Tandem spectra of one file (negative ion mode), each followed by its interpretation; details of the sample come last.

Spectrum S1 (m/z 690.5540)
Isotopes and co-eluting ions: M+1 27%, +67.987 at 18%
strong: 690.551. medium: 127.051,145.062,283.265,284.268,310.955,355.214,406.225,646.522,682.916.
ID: C41H73N2O6-; most likely C41H74N2O6 as [M-H]-. No structure assigned. Class: Carboxylic acids and derivatives. The selected precursor is its M+1 isotope peak. Eluted at 10.6 min. CE 30.

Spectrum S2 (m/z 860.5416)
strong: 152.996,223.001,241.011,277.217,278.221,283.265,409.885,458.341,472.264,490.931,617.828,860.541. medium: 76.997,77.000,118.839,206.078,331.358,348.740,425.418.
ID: Tentative composition C45H80O13P-. The selected precursor is its M+1 isotope peak. Eluted at 10.7 min. CE 30.

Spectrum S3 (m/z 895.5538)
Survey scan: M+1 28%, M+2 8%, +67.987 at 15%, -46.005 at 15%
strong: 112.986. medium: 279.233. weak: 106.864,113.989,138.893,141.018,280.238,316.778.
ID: Tentative composition C45H84O15P-. Another ion of the same compound would help confirm this. Much of the strong signal is not assigned to this ion. Eluted at 10.9 min. CE 30.

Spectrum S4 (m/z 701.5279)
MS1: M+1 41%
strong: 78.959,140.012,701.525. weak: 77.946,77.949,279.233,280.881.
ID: Ranked ion formulas (unconfirmed): C43H74O5P- 0.44; C38H74N2O7P- 0.11. Eluted at 10.9 min. CE 30.

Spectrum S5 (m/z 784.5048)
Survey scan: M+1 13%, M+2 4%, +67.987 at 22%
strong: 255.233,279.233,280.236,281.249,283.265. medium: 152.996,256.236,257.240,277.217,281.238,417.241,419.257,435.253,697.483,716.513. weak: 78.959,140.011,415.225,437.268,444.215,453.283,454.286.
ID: Likely the lipid PE O-38:6 (C43H76NO7P, [M+Cl]-). Another ion of the same compound would help confirm this. Eluted at 10.9 min. CE 30.
Peak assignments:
  m/z 283.265 C18H35O2-
  m/z 281.249 C18H33O2-
  m/z 279.233 C18H31O2-
  m/z 277.217 C18H29O2-
  m/z 255.233 C16H31O2-

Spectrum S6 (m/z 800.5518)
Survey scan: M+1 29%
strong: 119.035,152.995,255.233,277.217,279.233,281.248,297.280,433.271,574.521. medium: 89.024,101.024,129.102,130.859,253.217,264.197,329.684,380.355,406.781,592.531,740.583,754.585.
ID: No annotation. Eluted at 11.4 min. CE 30.

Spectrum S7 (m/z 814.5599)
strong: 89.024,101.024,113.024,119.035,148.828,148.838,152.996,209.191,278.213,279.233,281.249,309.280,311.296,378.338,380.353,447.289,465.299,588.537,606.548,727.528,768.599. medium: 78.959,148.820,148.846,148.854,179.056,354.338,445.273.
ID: Tentative composition C44H81NO10P-. Class: Glycerophospholipids. The spectrum may be mixed. Eluted at 11.6 min. CE 30.
Peak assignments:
  m/z 727.528 C41H76O8P-
  m/z 606.548 C38H72NO4-
  m/z 588.537 C38H70NO3-
  m/z 465.299 C23H46O7P-
  m/z 380.353 C24H46NO2-
  m/z 378.338 C24H44NO2-
  m/z 354.338 C22H44NO2-
  m/z 311.296 C20H39O2-
  m/z 309.280 C20H37O2-
  m/z 281.249 C18H33O2-
  m/z 279.233 C18H31O2-
  m/z 278.213 C17H28NO2-
  m/z 209.191 C14H25O-
  m/z 179.056 C6H11O6-
  m/z 152.996 C3H6O5P-
  m/z 119.035 C4H7O4-
  m/z 113.024 C5H5O3-
  m/z 101.024 C4H5O3-
  m/z 89.024 C3H5O3-
  m/z 78.959 O3P-

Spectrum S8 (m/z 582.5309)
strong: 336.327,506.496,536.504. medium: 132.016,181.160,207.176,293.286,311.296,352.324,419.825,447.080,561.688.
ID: Tentative composition C35H69N2O4-. The selected precursor is its M+1 isotope peak. The spectrum may be mixed. Eluted at 11.8 min. CE 30.

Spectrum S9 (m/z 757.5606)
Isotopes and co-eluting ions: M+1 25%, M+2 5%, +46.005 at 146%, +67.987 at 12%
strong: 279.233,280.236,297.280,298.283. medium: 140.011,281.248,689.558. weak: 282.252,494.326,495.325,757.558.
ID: Tentative composition C42H79NO8P-. Eluted at 11.9 min. CE 30.

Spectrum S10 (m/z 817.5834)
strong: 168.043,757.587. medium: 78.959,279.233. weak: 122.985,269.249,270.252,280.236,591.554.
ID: Tentative composition C44H83NO10P-. The selected precursor is its M+1 isotope peak. The spectrum may be mixed. Eluted at 12.0 min. CE 30.

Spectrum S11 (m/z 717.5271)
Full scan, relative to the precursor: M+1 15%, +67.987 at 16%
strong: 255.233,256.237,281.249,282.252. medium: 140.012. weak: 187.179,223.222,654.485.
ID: Tentatively the lipid PE 34:1 (C39H76NO8P, [M-H]-). The selected precursor is its M+1 isotope peak. Eluted at 12.0 min. CE 30.

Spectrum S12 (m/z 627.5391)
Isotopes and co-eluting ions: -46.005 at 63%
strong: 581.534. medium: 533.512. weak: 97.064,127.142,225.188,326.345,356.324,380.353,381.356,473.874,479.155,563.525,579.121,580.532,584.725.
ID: Composition C37H72NO6-; not identified further. The selected precursor is its M+1 isotope peak. Eluted at 12.0 min. CE 30.

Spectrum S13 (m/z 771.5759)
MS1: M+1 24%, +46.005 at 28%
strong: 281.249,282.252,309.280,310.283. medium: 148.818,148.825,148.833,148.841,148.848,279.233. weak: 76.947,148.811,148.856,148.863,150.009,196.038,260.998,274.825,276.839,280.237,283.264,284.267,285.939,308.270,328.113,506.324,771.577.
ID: [M-H]- of PE 38:2, C43H82NO8P. The selected precursor is its M+1 isotope peak. Eluted at 12.1 min. CE 30.

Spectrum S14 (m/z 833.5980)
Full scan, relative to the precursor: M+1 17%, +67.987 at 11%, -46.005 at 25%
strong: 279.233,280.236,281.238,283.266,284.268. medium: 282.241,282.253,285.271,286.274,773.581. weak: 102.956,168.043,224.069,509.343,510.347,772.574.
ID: Tentative composition C44H86N2O10P-. Another ion of the same compound would help confirm this. Eluted at 12.1 min. CE 30.
Peak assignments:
  m/z 773.581 C42H82N2O8P-
  m/z 283.266 C18H35O2-
  m/z 279.233 C18H31O2-
  m/z 168.043 C4H11NO4P-

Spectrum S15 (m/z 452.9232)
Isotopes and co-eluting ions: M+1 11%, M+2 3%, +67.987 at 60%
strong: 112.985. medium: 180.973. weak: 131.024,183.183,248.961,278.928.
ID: Reads as inorganic or metal-containing ion. Eluted at 12.5 min. CE 30.

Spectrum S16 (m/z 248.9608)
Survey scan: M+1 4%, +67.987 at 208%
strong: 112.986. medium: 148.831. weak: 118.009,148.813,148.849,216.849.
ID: Reads as inorganic or metal-containing ion. Eluted at 12.5 min. CE 30.

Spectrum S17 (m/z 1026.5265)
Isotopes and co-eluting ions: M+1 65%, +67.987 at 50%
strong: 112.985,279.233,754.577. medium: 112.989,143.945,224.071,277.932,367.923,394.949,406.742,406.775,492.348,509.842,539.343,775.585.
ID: Tentative composition C50H82N3O15P2-. Eluted at 12.6 min. CE 30.

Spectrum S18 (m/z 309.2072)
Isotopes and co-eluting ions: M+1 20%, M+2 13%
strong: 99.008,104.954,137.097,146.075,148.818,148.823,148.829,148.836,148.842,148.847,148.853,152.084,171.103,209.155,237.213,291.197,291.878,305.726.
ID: Composition C18H29O4-; not identified further. Much of the strong signal is not assigned to this ion. Eluted at 12.6 min. CE 30.

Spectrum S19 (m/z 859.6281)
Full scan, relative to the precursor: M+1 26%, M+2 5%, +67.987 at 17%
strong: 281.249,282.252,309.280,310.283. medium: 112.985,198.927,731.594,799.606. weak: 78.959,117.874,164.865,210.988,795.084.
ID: [M+HCOO]- of PC 38:2, C46H88NO8P. The selected precursor is its M+1 isotope peak. Eluted at 12.7 min. CE 30.

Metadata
Organism: Helicoverpa armigera
MS platform: Thermo Fusion Tribrid Orbitrap
Preparation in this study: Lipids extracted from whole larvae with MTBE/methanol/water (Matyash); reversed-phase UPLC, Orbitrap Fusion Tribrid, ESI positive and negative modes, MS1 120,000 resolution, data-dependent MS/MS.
Method: negative mode
Medium: artificial diet
Material: whole larvae
Treatment: artificial diet (control)
Time: mid response (12-24 h)
Study: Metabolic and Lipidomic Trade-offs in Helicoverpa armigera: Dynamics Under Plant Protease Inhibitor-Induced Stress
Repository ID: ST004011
